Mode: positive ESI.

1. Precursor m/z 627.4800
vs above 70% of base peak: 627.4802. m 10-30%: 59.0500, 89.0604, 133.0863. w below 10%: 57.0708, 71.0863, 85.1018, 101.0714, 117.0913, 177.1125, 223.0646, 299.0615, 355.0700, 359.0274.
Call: Tentatively CC(O)CCCCCCCCCCCCCCCCCCCCCCCC(O)CCOC1OC(CO)C(O)C(O)C1O or a related isomer (C34H68O8, [M+Na]+). Class: Fatty Acyls. This ion alone may not settle the call. Eluted at 20.3 min.
Peak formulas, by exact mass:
627.4802 C34H68NaO8+ (precursor)
117.0913 C6H13O2+
85.1018 C6H13+
71.0863 C5H11+
59.0500 C3H7O+
57.0708 C4H9+

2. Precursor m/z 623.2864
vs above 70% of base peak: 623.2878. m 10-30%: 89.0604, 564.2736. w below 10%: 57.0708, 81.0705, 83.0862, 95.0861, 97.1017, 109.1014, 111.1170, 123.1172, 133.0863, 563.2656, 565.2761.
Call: Precursor loses C2H4O2 to 563.2656. Low-mass fragments fit 123.1172 C9H15+, 111.1170 C8H15+, 109.1014 C8H13+, 97.1017 C7H13+, 95.0861 C7H11+, 89.0604 C4H9O2+, 83.0862 C6H11+, 81.0705 C6H9+, 57.0708 C4H9+. Commonly read as 89.0604 (polyethylene glycol unit), though other structures fit. Eluted at 20.1 min.

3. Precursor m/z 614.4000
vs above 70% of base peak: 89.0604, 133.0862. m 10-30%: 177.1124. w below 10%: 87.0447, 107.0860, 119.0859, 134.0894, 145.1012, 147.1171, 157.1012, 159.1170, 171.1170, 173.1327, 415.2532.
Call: Low-mass fragments fit 173.1327 C13H17+, 171.1170 C13H15+, 159.1170 C12H15+, 157.1012 C12H13+, 147.1171 C11H15+, 145.1012 C11H13+, 119.0859 C9H11+, 107.0860 C8H11+, 89.0604 C4H9O2+, 87.0447 C4H7O2+. Commonly read as 89.0604 (polyethylene glycol unit), though other structures fit. Eluted at 20.4 min.

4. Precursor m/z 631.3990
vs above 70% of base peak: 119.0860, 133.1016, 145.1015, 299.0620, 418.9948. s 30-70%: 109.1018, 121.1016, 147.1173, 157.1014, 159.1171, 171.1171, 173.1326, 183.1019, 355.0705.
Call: Best ion formula, uncertain: C40H55O6+. Eluted at 20.4 min.
Peak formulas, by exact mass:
183.1019 C10H15O3+
173.1326 C13H17+
171.1171 C13H15+
159.1171 C12H15+
157.1014 C12H13+
147.1173 C11H15+
145.1015 C11H13+
133.1016 C10H13+
121.1016 C9H13+
119.0860 C9H11+
109.1018 C8H13+

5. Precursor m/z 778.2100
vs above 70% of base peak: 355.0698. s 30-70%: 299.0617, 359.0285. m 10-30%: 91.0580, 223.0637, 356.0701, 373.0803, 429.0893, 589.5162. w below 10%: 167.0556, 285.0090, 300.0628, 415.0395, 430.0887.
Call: Likely siloxane background ion. Eluted at 20.3 min.

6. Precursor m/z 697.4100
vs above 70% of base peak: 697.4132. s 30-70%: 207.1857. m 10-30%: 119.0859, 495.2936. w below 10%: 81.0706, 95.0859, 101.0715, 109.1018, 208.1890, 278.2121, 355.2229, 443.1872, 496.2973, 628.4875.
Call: Low-mass fragments fit 119.0859 C9H11+, 109.1018 C8H13+, 101.0715 C4H9N2O+. Eluted at 20.2 min.

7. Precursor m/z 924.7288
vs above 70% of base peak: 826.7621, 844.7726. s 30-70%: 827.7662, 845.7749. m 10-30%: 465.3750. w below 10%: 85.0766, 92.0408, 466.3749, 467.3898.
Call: Precursor loses SO3 to 844.7726. Low-mass fragments fit 85.0766 C4H9N2+. Eluted at 20.5 min.

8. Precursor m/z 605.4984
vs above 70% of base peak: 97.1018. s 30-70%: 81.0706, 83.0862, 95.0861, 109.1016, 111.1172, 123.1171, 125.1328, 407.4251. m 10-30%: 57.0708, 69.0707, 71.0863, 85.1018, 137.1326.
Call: Tentatively CC(O)CCCCCCCCCCCCCCCCCCCCCCCC(O)CCOC1OC(CO)C(O)C(O)C1O or a related isomer (C34H68O8, [M+H]+). Class: Fatty Acyls. Eluted at 20.2 min.
Possible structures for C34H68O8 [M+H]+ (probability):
CC(O)CCCCCCCCCCCCCCCCCCCCCCCC(O)CCOC1OC(CO)C(O)C(O)C1O, p=62%
CC(CCCCCCCCCCCCCCCCCCCCCCCC(O)CCO)OC1OC(CO)C(O)C(O)C1O (in silico), p=3%
none of these, p=35%
Peak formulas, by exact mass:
407.4251 C28H55O+
137.1326 C10H17+
125.1328 C9H17+
123.1171 C9H15+
111.1172 C8H15+
109.1016 C8H13+
97.1018 C7H13+
95.0861 C7H11+
85.1018 C6H13+
83.0862 C6H11+
81.0706 C6H9+
71.0863 C5H11+
69.0707 C5H9+
57.0708 C4H9+

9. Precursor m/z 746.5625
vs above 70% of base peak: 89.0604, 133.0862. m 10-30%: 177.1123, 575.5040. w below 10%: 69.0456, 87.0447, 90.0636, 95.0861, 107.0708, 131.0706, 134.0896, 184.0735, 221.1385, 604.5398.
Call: Best ion formula, uncertain: C37H80NO13+. Class: Organooxygen compounds. Eluted at 20.0 min.
Possible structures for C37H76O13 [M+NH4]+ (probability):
CCCCCCCCCCCCCOCCOCCOCCOCCOCCOCCOCCOCCOCCOCCOCCOCCO, p=16%
CCCCCCCCCCCC(C)OCCOCCOCCOCCOCCOCCOCCOCCOCCOCCOCCOCCO (in silico), p=6%
none of these, p=78%
Peak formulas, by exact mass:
177.1123 C8H17O4+
133.0862 C6H13O3+
131.0706 C6H11O3+
107.0708 C4H11O3+
89.0604 C4H9O2+
87.0447 C4H7O2+

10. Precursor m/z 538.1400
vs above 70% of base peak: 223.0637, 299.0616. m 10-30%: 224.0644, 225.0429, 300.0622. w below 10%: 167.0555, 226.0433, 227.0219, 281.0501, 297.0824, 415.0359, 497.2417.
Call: Likely siloxane background ion. Eluted at 20.4 min.

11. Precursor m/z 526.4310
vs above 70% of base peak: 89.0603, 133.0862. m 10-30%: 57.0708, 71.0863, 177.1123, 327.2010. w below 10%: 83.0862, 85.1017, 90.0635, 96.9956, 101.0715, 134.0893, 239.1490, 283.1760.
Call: Tentatively CCCCCCCCCCCCCOCCOCCOCCOCCOCCOCCOCCO or a related isomer (C27H56O8, [M+NH4]+). Class: Organooxygen compounds. A better scan would help confirm this. Eluted at 20.1 min.
Possible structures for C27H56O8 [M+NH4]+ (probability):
CCCCCCCCCCCCCOCCOCCOCCOCCOCCOCCOCCO, p=59%
CC(C)CCCCCCCCCCOCCOCCOCCOCCOCCOCCOCCO, p=3%
none of these, p=38%
Peak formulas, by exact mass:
283.1760 C12H27O7+
239.1490 C10H23O6+
85.1017 C6H13+
83.0862 C6H11+
71.0863 C5H11+
57.0708 C4H9+

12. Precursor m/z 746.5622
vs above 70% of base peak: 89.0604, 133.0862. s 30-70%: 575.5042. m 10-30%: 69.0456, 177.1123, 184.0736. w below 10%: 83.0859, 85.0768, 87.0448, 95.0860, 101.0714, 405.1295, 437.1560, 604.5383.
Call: C37H80NO13+; most likely C37H76O13 as [M+NH4]+. No structure assigned. Class: Organooxygen compounds. Eluted at 20.6 min.
Possible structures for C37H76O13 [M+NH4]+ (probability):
CCCCCCCCCCCCCOCCOCCOCCOCCOCCOCCOCCOCCOCCOCCOCCOCCO, p=46%
CC(C)CCCCCCCCCCOCCOCCOCCOCCOCCOCCOCCOCCOCCOCCOCCOCCO, p=4%
none of these, p=50%
Peak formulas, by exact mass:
184.0736 C9H12O4+•
177.1123 C8H17O4+
133.0862 C6H13O3+
95.0860 C7H11+
89.0604 C4H9O2+
87.0448 C4H7O2+
83.0859 C6H11+

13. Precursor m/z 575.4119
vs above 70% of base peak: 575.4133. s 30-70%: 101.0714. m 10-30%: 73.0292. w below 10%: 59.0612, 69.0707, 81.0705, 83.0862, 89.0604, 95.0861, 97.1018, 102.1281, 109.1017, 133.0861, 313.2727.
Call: C29H60NaO9+; most likely C29H60O9 as [M+Na]+. No structure assigned. This ion alone may not settle the call. Eluted at 20.3 min.
Peak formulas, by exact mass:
575.4133 C29H60NaO9+ (precursor)
133.0861 C6H13O3+
109.1017 C8H13+
97.1018 C7H13+
95.0861 C7H11+
89.0604 C4H9O2+
83.0862 C6H11+
81.0705 C6H9+
73.0292 C3H5O2+
69.0707 C5H9+

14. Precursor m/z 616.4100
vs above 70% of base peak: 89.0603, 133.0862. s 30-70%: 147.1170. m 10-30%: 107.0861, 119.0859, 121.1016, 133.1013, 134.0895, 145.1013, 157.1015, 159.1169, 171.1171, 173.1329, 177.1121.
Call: Low-mass fragments fit 173.1329 C13H17+, 171.1171 C13H15+, 159.1169 C12H15+, 157.1015 C12H13+, 147.1170 C11H15+, 145.1013 C11H13+, 133.1013 C10H13+, 121.1016 C9H13+, 119.0859 C9H11+, 107.0861 C8H11+, 89.0603 C4H9O2+. Commonly read as 89.0603 (polyethylene glycol unit), though other structures fit. Eluted at 20.4 min.

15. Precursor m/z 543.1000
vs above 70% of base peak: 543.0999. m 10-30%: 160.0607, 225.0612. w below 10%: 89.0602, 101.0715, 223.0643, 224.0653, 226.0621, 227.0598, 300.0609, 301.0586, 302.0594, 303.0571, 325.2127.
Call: Low-mass fragments fit 101.0715 C4H9N2O+, 89.0602 C4H9O2+. Commonly read as 89.0602 (polyethylene glycol unit), though other structures fit. Eluted at 20.4 min.

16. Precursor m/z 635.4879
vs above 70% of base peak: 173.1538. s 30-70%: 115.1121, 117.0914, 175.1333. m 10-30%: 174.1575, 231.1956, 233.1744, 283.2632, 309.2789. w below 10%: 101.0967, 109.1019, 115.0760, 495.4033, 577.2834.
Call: Low-mass fragments fit 115.0760 C6H11O2+, 109.1019 C8H13+, 101.0967 C6H13O+. Eluted at 20.3 min.

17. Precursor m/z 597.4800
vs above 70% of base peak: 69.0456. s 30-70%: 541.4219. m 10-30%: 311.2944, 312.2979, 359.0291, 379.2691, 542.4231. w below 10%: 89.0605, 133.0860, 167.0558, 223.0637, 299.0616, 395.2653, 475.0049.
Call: Low-mass fragments fit 89.0605 C4H9O2+, 69.0456 C3H5N2+. Eluted at 20.0 min.

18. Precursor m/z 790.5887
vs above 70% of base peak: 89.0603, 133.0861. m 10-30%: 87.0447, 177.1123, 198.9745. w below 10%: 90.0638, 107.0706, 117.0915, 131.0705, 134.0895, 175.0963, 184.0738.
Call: Best ion formula, uncertain: C39H84NO14+. Eluted at 20.3 min.
Possible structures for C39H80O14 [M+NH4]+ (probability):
CCCCCCCCCCCCCOCCOCCOCCOCCOCCOCCOCCOCCOCCOCCOCCOCCOCCO, p=47%
none of these, p=53%
Peak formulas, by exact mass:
177.1123 C8H17O4+
133.0861 C6H13O3+
131.0705 C6H11O3+
107.0706 C4H11O3+
89.0603 C4H9O2+
87.0447 C4H7O2+

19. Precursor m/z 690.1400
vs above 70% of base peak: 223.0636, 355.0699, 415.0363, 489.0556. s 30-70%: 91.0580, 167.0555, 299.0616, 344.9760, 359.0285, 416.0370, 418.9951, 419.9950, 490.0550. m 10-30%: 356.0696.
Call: Likely siloxane background ion. Eluted at 20.5 min.

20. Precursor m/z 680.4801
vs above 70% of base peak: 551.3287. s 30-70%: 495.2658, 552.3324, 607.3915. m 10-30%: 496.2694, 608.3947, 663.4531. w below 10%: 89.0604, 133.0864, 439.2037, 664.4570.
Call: Likely Tris(2,4-di-tert-butylphenyl)phosphate, CC(C)(C)c1ccc(OP(=O)(Oc2ccc(C(C)(C)C)cc2C(C)(C)C)Oc2ccc(C(C)(C)C)cc2C(C)(C)C)c(C(C)(C)C)c1 (C42H63O4P, [M+NH4]+). Class: Organic phosphoric acids and derivatives. Eluted at 20.4 min.
Possible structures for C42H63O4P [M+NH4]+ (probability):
Tris(2,4-di-tert-butylphenyl)phosphate, CC(C)(C)c1ccc(OP(=O)(Oc2ccc(C(C)(C)C)cc2C(C)(C)C)Oc2ccc(C(C)(C)C)cc2C(C)(C)C)c(C(C)(C)C)c1, p=80%
none of these, p=20%
Peak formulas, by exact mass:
607.3915 C38H56O4P+ (C4H11N lost)
551.3287 C34H48O4P+
495.2658 C30H40O4P+
439.2037 C26H32O4P+

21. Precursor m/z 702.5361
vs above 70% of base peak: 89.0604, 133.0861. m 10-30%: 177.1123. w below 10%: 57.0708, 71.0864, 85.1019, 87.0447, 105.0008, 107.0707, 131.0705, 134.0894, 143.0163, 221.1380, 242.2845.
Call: Best ion formula, uncertain: C35H76NO12+. Eluted at 20.0 min.
Possible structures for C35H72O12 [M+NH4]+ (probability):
CCCCCCCCCCCCCOCCOCCOCCOCCOCCOCCOCCOCCOCCOCCOCCO, p=41%
none of these, p=59%
Peak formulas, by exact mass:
177.1123 C8H17O4+
133.0861 C6H13O3+
131.0705 C6H11O3+
107.0707 C4H11O3+
89.0604 C4H9O2+
87.0447 C4H7O2+
71.0864 C5H11+

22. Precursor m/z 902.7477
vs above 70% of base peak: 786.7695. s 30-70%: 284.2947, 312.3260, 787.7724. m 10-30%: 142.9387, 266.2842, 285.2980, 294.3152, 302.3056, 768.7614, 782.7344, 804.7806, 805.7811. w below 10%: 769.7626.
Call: No annotation. Eluted at 20.4 min.

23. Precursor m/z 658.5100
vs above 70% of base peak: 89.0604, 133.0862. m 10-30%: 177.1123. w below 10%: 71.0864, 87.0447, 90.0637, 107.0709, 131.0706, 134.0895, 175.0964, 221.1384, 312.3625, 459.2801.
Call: C33H72NO11+; most likely C33H68O11 as [M+NH4]+. No structure assigned. Class: Organooxygen compounds. Eluted at 20.1 min.
Possible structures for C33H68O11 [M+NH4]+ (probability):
C13-Alcohol-10-ethoxylate, CCCCCCCCCCCCCOCCOCCOCCOCCOCCOCCOCCOCCOCCOCCO, p=23%
CCCCCCCCCCCC(C)OCCOCCOCCOCCOCCOCCOCCOCCOCCOCCO, p=20%
CC(C)CCCCCCCCCCOCCOCCOCCOCCOCCOCCOCCOCCOCCOCCO, p=5%
none of these, p=52%
Peak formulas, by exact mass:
459.2801 C20H43O11+
177.1123 C8H17O4+
133.0862 C6H13O3+
107.0709 C4H11O3+
89.0604 C4H9O2+
87.0447 C4H7O2+

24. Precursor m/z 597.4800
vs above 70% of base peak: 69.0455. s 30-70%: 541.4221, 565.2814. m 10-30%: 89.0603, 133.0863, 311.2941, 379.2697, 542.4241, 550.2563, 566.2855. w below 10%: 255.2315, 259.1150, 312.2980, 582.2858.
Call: Low-mass fragments fit 89.0603 C4H9O2+, 69.0455 C3H5N2+. Eluted at 20.4 min.

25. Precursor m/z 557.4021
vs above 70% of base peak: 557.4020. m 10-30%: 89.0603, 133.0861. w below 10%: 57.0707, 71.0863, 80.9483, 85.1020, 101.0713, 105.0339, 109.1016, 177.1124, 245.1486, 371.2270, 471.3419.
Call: Low-mass fragments fit 109.1016 C8H13+, 101.0713 C4H9N2O+, 89.0603 C4H9O2+, 85.1020 C6H13+, 71.0863 C5H11+, 57.0707 C4H9+. Commonly read as 89.0603 (polyethylene glycol unit), though other structures fit. Eluted at 20.1 min.

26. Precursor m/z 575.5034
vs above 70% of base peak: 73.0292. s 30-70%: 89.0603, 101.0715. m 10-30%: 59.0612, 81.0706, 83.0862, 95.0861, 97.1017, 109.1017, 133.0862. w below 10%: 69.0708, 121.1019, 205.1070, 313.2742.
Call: Best ion formula, uncertain: C37H67O4+. Eluted at 20.3 min.
Peak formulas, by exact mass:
313.2742 C19H37O3+
121.1019 C9H13+
109.1017 C8H13+
97.1017 C7H13+
95.0861 C7H11+
83.0862 C6H11+
81.0706 C6H9+
73.0292 C3H5O2+
69.0708 C5H9+

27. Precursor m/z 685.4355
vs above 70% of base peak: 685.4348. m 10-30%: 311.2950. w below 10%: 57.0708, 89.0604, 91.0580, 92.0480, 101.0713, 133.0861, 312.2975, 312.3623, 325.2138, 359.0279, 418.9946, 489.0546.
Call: Best ion formula, uncertain: C42H63NaO4P+. This ion alone may not settle the call. Eluted at 20.5 min.

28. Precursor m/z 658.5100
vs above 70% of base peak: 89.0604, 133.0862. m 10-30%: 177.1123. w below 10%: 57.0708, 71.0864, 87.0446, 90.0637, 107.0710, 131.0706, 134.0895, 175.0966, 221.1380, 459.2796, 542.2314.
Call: C33H72NO11+; most likely C33H68O11 as [M+NH4]+. No structure assigned. Class: Organooxygen compounds. Eluted at 20.4 min.
Possible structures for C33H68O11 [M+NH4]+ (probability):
C13-Alcohol-10-ethoxylate, CCCCCCCCCCCCCOCCOCCOCCOCCOCCOCCOCCOCCOCCOCCO, p=23%
CCCCCCCCCCCC(C)OCCOCCOCCOCCOCCOCCOCCOCCOCCOCCO, p=20%
CC(C)CCCCCCCCCCOCCOCCOCCOCCOCCOCCOCCOCCOCCOCCO, p=5%
none of these, p=52%
Peak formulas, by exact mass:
177.1123 C8H17O4+
133.0862 C6H13O3+
131.0706 C6H11O3+
89.0604 C4H9O2+
87.0446 C4H7O2+

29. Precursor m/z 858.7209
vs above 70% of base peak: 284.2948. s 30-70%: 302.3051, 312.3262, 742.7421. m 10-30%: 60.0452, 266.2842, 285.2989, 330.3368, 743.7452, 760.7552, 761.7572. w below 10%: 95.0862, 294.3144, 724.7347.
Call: Low-mass fragments fit 95.0862 C7H11+, 60.0452 C2H6NO+. Eluted at 20.6 min.

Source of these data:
Source: Nostoc punctiforme
Instrument: Q Exactive
Study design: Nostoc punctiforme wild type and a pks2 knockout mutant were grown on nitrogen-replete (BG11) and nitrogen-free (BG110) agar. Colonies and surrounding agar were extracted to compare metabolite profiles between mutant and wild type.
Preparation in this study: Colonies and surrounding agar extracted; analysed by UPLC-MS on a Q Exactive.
Sample metadata: extract: colony and surrounding agar; genotype: wild type; strain: ATCC 29133 (PCC 73102)
Data set: Nostoc punctiforme ATCC 29133
